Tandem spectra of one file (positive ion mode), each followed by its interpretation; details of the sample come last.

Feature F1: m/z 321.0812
[84.044, 121 / 85.028, 257 [C4H5O2+] / 99.044, 330 [C5H7O2+] / 114.066, 258 / 127.039, 210 [C6H7O3+] / 141.018, 138 [C6H5O4+] / 145.050, 1000 [C6H9O4+] / 147.047, 204 / 188.054, 295 / 212.055, 128]
Result: Ion formula probably C12H17O10+. (p = 0.63). Elutes at 0.4 min.

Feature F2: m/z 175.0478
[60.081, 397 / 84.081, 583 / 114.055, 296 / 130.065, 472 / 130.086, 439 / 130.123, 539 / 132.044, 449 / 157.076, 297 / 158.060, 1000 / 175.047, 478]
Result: Ion formula probably C7H8N2NaO2+. Another ion of the same compound would help confirm this. Much of the strong signal is not assigned to this ion. Elutes at 0.4 min.

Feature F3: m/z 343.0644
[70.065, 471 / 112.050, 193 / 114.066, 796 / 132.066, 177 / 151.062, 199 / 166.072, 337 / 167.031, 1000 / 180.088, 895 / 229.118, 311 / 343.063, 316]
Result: Neutral losses: C6H8O6 to 167.031. By mass alone: 166.072 C6H8N5O+, 151.062 C6H7N4O+, 132.066 C5H10NO3+, 114.066 C4H8N3O+, 112.050 C4H6N3O+, 70.065 C4H8N+. No formula scored well. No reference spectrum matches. Elutes at 0.4 min.

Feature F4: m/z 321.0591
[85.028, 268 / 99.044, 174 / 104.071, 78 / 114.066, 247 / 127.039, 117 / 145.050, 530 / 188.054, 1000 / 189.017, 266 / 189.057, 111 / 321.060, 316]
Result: Neutral losses: C5H8O4 to 189.017. By mass alone: 145.050 C6H9O4+, 127.039 C6H7O3+, 114.066 C4H8N3O+, 104.071 C4H10NO2+, 99.044 C5H7O2+, 85.028 C4H5O2+. Candidate ion formulas, none certain: C9H14N4O7P+, score 0.25. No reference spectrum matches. Elutes at 0.4 min.

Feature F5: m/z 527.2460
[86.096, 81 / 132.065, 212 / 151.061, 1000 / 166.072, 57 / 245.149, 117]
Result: By mass alone: 166.072 C6H8N5O+, 151.061 C6H7N4O+, 132.065 C5H10NO3+, 86.096 C5H12N+. No formula scored well. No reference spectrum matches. Elutes at 0.4 min.

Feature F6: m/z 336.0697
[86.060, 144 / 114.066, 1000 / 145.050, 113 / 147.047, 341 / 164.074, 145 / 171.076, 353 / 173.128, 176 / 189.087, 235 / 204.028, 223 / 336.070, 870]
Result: Neutral losses: C5H8O4 to 204.028. By mass alone: 171.076 C7H11N2O3+, 114.066 C4H8N3O+, 86.060 C4H8NO+. No formula scored well. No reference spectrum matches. Elutes at 0.4 min.

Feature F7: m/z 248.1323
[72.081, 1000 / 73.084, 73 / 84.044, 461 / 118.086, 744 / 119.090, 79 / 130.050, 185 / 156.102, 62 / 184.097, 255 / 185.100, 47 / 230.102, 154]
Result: [M+H]+ of C10H18N2O5; best candidate, uncertain: gamma-glutamylvaline, CC(C)C(NC(=O)CCC(N)C(=O)O)C(=O)O. Likely class: Carboxylic acids and derivatives. The selected precursor is its M+1 isotope peak. (p = 0.56). Elutes at 0.5 min.

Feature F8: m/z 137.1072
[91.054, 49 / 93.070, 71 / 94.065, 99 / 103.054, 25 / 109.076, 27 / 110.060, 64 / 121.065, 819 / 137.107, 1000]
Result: Ion formula C8H13N2+; adduct and structure open. Elutes at 0.5 min.

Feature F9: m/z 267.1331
[60.081, 170 [C3H10N+] / 85.028, 361 [C4H5O2+] / 100.076, 210 [C5H10NO+] / 120.044, 127 [C7H6NO+] / 124.039, 1000 [C6H6NO2+] / 144.102, 267 [C7H14NO2+] / 152.057, 125 / 203.079, 143 / 208.060, 565 [C10H10NO4+] / 267.133, 881 [C13H19N2O4+ (precursor)]]
Result: Ion formula probably C13H19N2O4+. The call may need more than this one scan. (p = 0.66). Elutes at 0.5 min.
Chance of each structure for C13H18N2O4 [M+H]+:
CC(=O)NC(CCCCn1cccc1C=O)C(=O)O (in silico): 0.12
other: 0.88

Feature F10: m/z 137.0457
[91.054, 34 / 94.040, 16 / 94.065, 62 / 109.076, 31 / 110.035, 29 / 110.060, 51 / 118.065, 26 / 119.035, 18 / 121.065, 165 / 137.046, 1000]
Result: Likely formula C5H4N4O ([M+H]+, ion C5H5N4O+). Elutes at 0.5 min.

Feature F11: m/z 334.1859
[60.081, 188 [C3H10N+] / 85.028, 819 [C4H5O2+] / 100.076, 103 [C5H10NO+] / 109.065, 130 [C7H9O+] / 114.066, 518 / 137.060, 621 [C8H9O2+] / 155.070, 126 [C8H11O3+] / 169.134, 146 / 173.081, 172 [C8H13O4+] / 334.185, 1000 [C15H28NO7+ (precursor)]]
Result: Likely the lipid CAR 8:1;O3 (C15H27NO7, [M+H]+). (p = 0.74). Elutes at 0.5 min.

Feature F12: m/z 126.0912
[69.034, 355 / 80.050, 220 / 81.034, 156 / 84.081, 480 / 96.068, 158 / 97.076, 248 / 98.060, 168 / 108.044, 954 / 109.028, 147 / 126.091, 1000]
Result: Ion formula C7H12NO+; adduct and structure open. Elutes at 0.5 min.

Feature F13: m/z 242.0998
[84.081, 62 [C5H10N+] / 104.070, 76 [C4H10NO2+] / 112.037, 112 [C3H7NNaO2+] / 114.066, 195 / 128.045, 104 / 139.050, 35 / 153.052, 95 [C6H10NaO3+] / 224.088, 119 / 225.087, 55 / 242.099, 1000 [C9H17NNaO5+ (precursor)]]
Result: Likely formula C9H17NO5 ([M+Na]+, ion C9H17NNaO5+). (p = 0.97). Elutes at 0.5 min.
Chance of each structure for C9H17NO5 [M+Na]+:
pantothenic acid, CC(C)(CO)C(O)C(=O)NCCC(=O)O: 0.23
other: 0.77

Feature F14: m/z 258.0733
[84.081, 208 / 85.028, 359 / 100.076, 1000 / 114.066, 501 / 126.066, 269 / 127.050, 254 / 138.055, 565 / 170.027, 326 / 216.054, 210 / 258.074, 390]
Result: Ion formula probably C12H13NNaO4+. Another ion of the same compound would help confirm this. Elutes at 0.5 min.

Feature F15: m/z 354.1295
[114.066, 168 [C4H8N3O+] / 127.050, 270 [C5H7N2O2+] / 136.076, 1000 [C8H10NO+] / 137.046, 139 / 145.061, 260 [C5H9N2O3+] / 165.054, 412 [C9H9O3+] / 173.055, 197 [C6H9N2O4+] / 182.081, 765 [C9H12NO3+] / 193.097, 134 [C10H13N2O2+] / 290.113, 253 [C14H16N3O4+]]
Result: Tentatively Asp-Gly-Tyr, NC(CC(=O)O)C(=O)NCC(=O)NC(Cc1ccc(O)cc1)C(=O)O or a related isomer (C15H19N3O7, [M+H]+). (p = 0.59). Elutes at 0.5 min.
Chance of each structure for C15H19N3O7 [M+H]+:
Asp-Gly-Tyr, NC(CC(=O)O)C(=O)NCC(=O)NC(Cc1ccc(O)cc1)C(=O)O: 0.59
Gly-Asp-Tyr, NCC(=O)NC(CC(=O)O)C(=O)NC(Cc1ccc(O)cc1)C(=O)O: 0.04
other: 0.37

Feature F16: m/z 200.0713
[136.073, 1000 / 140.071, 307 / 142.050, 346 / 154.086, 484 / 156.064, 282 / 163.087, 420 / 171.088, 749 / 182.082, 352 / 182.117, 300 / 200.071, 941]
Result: Ion formula C7H15NNaO2S+; adduct and structure open. Another ion of the same compound would help confirm this. Much of the strong signal is not assigned to this ion. Elutes at 0.5 min.

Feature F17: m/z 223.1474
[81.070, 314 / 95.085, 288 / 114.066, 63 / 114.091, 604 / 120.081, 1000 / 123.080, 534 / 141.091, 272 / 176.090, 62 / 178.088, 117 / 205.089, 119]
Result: By mass alone: 95.085 C7H11+, 81.070 C6H9+. No formula scored well. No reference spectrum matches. Elutes at 0.6 min.

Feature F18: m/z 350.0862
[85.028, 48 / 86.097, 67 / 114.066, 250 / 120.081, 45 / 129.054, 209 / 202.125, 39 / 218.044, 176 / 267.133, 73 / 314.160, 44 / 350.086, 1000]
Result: Ion formula probably C16H16NO8+. Another ion of the same compound would help confirm this. Elutes at 0.6 min.

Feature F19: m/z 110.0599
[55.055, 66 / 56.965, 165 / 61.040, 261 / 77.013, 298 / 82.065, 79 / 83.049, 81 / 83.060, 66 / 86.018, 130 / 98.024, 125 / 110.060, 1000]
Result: Ion formula probably C6H8NO+. Elutes at 0.6 min.

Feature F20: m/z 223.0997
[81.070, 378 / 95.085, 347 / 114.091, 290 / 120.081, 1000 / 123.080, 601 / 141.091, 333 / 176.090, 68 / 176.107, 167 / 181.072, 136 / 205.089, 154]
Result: Neutral losses: H2O to 205.089. By mass alone: 120.081 C8H10N+, 95.085 C7H11+, 81.070 C6H9+. No formula scored well. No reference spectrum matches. Elutes at 0.6 min.

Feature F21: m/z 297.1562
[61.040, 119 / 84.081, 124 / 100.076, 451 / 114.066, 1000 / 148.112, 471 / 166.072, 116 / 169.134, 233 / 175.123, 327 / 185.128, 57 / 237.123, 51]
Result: By mass alone: 169.134 C9H17N2O+, 148.112 C10H14N+, 114.066 C4H8N3O+, 100.076 C5H10NO+, 84.081 C5H10N+. No formula scored well. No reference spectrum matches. Elutes at 0.6 min.

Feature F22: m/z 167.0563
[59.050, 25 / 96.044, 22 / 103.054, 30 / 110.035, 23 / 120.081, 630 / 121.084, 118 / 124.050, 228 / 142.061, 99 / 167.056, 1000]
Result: Likely formula C6H6N4O2 ([M+H]+, ion C6H7N4O2+). Elutes at 0.6 min.

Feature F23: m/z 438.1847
[61.040, 302 / 70.065, 303 [C4H8N+] / 114.066, 1000 [C4H8N3O+] / 144.081, 420 [C10H10N+] / 156.081, 717 [C11H10N+] / 164.061, 248 [C13H8+•] / 183.091, 581 [C12H11N2+] / 209.117, 234 [C12H17O3+] / 261.123, 358 [C14H17N2O3+] / 300.133, 827 [C16H18N3O3+]]
Result: Ion formula probably C20H28N3O8+. A better scan would help confirm this. (p = 0.65). Elutes at 0.6 min.

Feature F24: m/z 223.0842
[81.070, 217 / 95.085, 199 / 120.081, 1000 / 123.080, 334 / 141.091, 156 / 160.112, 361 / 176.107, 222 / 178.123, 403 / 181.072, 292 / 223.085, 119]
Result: By mass alone: 141.091 C8H13O2+, 120.081 C8H10N+, 81.070 C6H9+. No formula scored well. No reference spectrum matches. Elutes at 0.6 min.

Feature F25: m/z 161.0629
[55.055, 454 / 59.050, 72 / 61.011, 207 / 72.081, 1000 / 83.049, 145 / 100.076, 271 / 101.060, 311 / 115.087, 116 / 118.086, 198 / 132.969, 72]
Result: Ion formula C7H13O2S+; adduct and structure open. Another ion of the same compound would help confirm this. Much of the strong signal is not assigned to this ion. Elutes at 0.6 min.

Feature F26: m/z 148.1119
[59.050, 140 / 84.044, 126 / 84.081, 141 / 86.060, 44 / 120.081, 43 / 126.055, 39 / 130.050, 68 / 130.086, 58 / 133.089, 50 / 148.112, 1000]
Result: Ion formula C10H14N+; adduct and structure open. A better scan would help confirm this. Elutes at 0.6 min.

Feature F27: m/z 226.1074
[87.044, 510 [C4H7O2+] / 112.050, 146 / 114.066, 398 / 124.076, 82 [C7H10NO+] / 140.070, 825 [C7H10NO2+] / 161.116, 232 / 163.086, 102 / 179.126, 239 / 209.092, 96 / 226.107, 1000 [C11H16NO4+ (precursor)]]
Result: Ion formula probably C11H16NO4+. A better scan would help confirm this. (p = 0.81). Elutes at 0.6 min.

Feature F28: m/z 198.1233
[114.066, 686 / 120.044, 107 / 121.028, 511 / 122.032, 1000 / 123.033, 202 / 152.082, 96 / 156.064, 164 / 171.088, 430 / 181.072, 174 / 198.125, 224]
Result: Ion formula probably C9H16N3O2+. The call may need more than this one scan. Much of the strong signal is not assigned to this ion. Elutes at 0.7 min.

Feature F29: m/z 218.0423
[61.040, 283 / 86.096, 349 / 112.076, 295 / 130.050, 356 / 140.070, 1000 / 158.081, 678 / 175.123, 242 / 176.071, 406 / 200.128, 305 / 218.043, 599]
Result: Ion formula probably C9H9NNaO4+. Another ion of the same compound would help confirm this. Much of the strong signal is not assigned to this ion. Elutes at 0.7 min.

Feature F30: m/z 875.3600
[60.045, 159 [C2H6NO+] / 84.044, 202 [C4H6NO+] / 126.055, 1000 [C6H8NO2+] / 132.102, 122 [C6H14NO2+] / 138.055, 249 [C7H8NO2+] / 144.065, 235 [C6H10NO3+] / 186.076, 411 [C8H12NO4+] / 204.087, 981 [C8H14NO5+] / 219.134, 563 [C9H19N2O4+] / 274.092, 193 [C11H16NO7+]]
Result: Ion formula probably C34H59N4O22+. (p = 0.68). Elutes at 0.7 min.

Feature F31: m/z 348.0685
[84.081, 35 / 86.096, 154 / 114.066, 111 / 147.047, 71 / 172.037, 1000 [C8H7NNaO2+] / 173.041, 50 / 185.128, 36 / 189.087, 44 / 201.123, 141 / 348.069, 265 [C14H15NNaO8+ (precursor)]]
Result: Likely formula C14H15NO8 ([M+Na]+, ion C14H15NNaO8+). Likely class: Organooxygen compounds. (p = 0.84). Elutes at 0.7 min.
Chance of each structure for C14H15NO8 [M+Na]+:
Dihyroxy-1H-indole glucuronide I, O=C(O)C1OC(Oc2cc3[nH]ccc3cc2O)C(O)C(O)C1O: 0.08
O=C1Nc2ccccc2C1OC1OC(C(=O)O)C(O)C(O)C1O (in silico): 0.05
other: 0.87

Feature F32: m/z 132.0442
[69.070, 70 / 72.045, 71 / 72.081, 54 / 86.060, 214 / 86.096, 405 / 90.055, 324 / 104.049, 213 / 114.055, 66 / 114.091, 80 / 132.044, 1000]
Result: Ion formula C8H6NO+; adduct and structure open. Another ion of the same compound would help confirm this. Elutes at 0.7 min.

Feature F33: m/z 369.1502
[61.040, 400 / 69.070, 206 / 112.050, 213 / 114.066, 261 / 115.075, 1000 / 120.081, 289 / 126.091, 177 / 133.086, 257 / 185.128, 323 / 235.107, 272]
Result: By mass alone: 133.086 C6H13O3+, 126.091 C7H12NO+, 120.081 C8H10N+, 115.075 C6H11O2+, 114.066 C4H8N3O+, 112.050 C4H6N3O+, 69.070 C5H9+. No formula scored well. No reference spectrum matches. Elutes at 0.7 min.

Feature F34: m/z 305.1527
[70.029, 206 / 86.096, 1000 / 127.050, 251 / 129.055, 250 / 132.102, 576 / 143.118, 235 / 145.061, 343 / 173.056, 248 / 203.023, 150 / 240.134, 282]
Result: By mass alone: 173.056 C6H9N2O4+, 145.061 C5H9N2O3+, 143.118 C7H15N2O+, 132.102 C6H14NO2+, 129.055 C6H9O3+, 127.050 C5H7N2O2+, 86.096 C5H12N+, 70.029 C3H4NO+. Candidate ion formulas, none certain: C13H25N2O4S+, score 0.25. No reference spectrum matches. Elutes at 0.7 min.

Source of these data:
Source: Homo sapiens
Mass spectrometer: Q Exactive
Study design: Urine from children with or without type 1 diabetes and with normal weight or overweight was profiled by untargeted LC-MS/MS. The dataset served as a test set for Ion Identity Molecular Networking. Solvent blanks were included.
Method: C18 RP-UHPLC, positive mode, Q Exactive
Material: urine
Clinical group: no diabetes, overweight
Study: IIN - Seed Urine Data
